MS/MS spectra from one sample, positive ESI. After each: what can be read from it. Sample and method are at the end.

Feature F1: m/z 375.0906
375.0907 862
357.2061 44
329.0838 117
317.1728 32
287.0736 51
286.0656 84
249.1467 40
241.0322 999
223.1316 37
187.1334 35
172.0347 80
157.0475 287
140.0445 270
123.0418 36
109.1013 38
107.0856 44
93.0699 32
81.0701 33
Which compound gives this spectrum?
C13H20NaO11+; most likely C13H20O11 as [M+Na]+. No structure assigned. (p = 0.81). Eluted at 11.3 min.
Peak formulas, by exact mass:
- 375.0907: C13H20NaO11+ (precursor)
- 329.0838: C12H18NaO9+ (CH2O2 lost)
- 287.0736: C10H16NaO8+ (C3H4O3 lost)
- 241.0322: C8H10NaO7+
- 157.0475: C5H10NaO4+
- 107.0856: C8H11+

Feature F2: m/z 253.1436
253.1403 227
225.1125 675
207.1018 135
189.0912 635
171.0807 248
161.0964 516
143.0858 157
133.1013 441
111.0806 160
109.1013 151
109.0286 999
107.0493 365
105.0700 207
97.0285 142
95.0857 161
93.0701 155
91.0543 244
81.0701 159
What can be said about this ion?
C14H21O4+; most likely C14H20O4 as [M+H]+. No structure assigned. (p = 0.79). Eluted at 11.4 min.
Peak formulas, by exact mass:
- 225.1125: C12H17O4+ (C2H4 lost)
- 207.1018: C12H15O3+ (C2H6O lost)
- 189.0912: C12H13O2+ (C2H8O2 lost)
- 171.0807: C12H11O+ (C2H10O3 lost)
- 161.0964: C11H13O+ (C3H8O3 lost)
- 143.0858: C11H11+
- 133.1013: C10H13+
- 111.0806: C7H11O+
- 109.1013: C8H13+
- 109.0286: C6H5O2+
- 107.0493: C7H7O+
- 105.0700: C8H9+
- 97.0285: C5H5O2+
- 95.0857: C7H11+
- 93.0701: C7H9+
- 91.0543: C7H7+
- 81.0701: C6H9+
Chance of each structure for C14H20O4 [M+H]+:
- ethyl 7-(3,5-dioxocyclopenten-1-yl)heptanoate, CCOC(=O)CCCCCCC1=CC(=O)CC1=O (8%)
- CCOC(=O)CCCCCCC1C(=O)C=CC1=O (in silico) (8%)
- none of these (84%)

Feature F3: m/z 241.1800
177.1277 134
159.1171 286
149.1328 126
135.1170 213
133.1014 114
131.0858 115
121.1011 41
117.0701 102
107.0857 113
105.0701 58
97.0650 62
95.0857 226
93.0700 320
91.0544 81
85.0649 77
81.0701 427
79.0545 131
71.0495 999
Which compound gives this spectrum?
C14H25O3+; most likely C14H24O3 as [M+H]+. No structure assigned. (p = 0.87). Eluted at 11.4 min.
Peak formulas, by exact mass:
- 177.1277: C12H17O+ (C2H8O2 lost)
- 159.1171: C12H15+ (C2H10O3 lost)
- 149.1328: C11H17+ (C3H8O3 lost)
- 135.1170: C10H15+
- 131.0858: C10H11+
- 121.1011: C9H13+
- 117.0701: C9H9+
- 107.0857: C8H11+
- 105.0701: C8H9+
- 97.0650: C6H9O+
- 95.0857: C7H11+
- 93.0700: C7H9+
- 91.0544: C7H7+
- 85.0649: C5H9O+
- 81.0701: C6H9+
- 79.0545: C6H7+
- 71.0495: C4H7O+
Chance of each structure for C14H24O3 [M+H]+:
- methyl 12-methoxydodeca-9,11-dienoate, COC=CC=CCCCCCCCC(=O)OC (21%)
- none of these (79%)

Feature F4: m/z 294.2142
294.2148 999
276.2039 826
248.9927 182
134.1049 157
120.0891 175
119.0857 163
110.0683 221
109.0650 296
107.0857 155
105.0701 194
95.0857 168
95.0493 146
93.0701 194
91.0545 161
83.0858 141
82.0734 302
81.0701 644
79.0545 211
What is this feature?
Composition C18H29O3+; not identified further. The selected precursor is its M+1 isotope peak. Eluted at 11.4 min.

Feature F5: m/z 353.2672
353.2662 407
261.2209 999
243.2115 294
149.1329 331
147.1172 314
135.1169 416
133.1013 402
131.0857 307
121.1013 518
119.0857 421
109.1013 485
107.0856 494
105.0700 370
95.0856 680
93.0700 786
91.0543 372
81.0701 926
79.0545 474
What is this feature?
Tentatively the lipid MG 18:3 (C21H36O4, [M+H]+). (p = 0.56). Eluted at 11.3 min.
Peak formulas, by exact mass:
- 353.2662: C21H37O4+ (precursor)
- 261.2209: C18H29O+ (C3H8O3 lost)
- 243.2115: C18H27+
- 149.1329: C11H17+
- 147.1172: C11H15+
- 135.1169: C10H15+
- 133.1013: C10H13+
- 131.0857: C10H11+
- 121.1013: C9H13+
- 119.0857: C9H11+
- 109.1013: C8H13+
- 107.0856: C8H11+
- 105.0700: C8H9+
- 95.0856: C7H11+
- 93.0700: C7H9+
- 91.0543: C7H7+
- 81.0701: C6H9+
- 79.0545: C6H7+

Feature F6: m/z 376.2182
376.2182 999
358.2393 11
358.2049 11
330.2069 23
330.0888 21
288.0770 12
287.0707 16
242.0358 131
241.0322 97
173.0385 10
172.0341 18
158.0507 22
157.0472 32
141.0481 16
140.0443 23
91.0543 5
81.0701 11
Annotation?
Ion formula probably C20H32NaO5+. The selected precursor is its M+1 isotope peak. Eluted at 11.3 min.

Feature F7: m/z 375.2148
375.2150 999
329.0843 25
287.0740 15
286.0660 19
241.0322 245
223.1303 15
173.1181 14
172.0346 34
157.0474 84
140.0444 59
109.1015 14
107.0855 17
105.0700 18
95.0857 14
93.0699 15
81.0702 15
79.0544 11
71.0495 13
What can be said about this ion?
C20H32NaO5+; most likely C20H32O5 as [M+Na]+. No structure assigned. Eluted at 11.3 min.

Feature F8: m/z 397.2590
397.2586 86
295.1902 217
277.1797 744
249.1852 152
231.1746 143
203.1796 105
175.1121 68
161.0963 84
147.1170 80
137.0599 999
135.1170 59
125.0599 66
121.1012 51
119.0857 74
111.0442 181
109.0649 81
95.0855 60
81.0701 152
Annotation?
C22H37O6+; most likely C22H36O6 as [M+H]+. No structure assigned. (p = 0.80). Eluted at 11.3 min.
Peak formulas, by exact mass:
- 397.2586: C22H37O6+ (precursor)
- 295.1902: C17H27O4+
- 277.1797: C17H25O3+
- 249.1852: C16H25O2+
- 231.1746: C16H23O+
- 203.1796: C15H23+
- 175.1121: C12H15O+
- 161.0963: C11H13O+
- 147.1170: C11H15+
- 137.0599: C8H9O2+
- 135.1170: C10H15+
- 125.0599: C7H9O2+
- 121.1012: C9H13+
- 119.0857: C9H11+
- 111.0442: C6H7O2+
- 109.0649: C7H9O+
- 95.0855: C7H11+
- 81.0701: C6H9+

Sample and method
Source given for the study: Solanum lycopersicum
Acquired on: Q Exactive
Method: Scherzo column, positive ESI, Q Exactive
Material: soil
Extract: methanol-water (1:1)
Dataset: Tomato Endophyte Positive Mode
Tags: Tomato, Endophyte
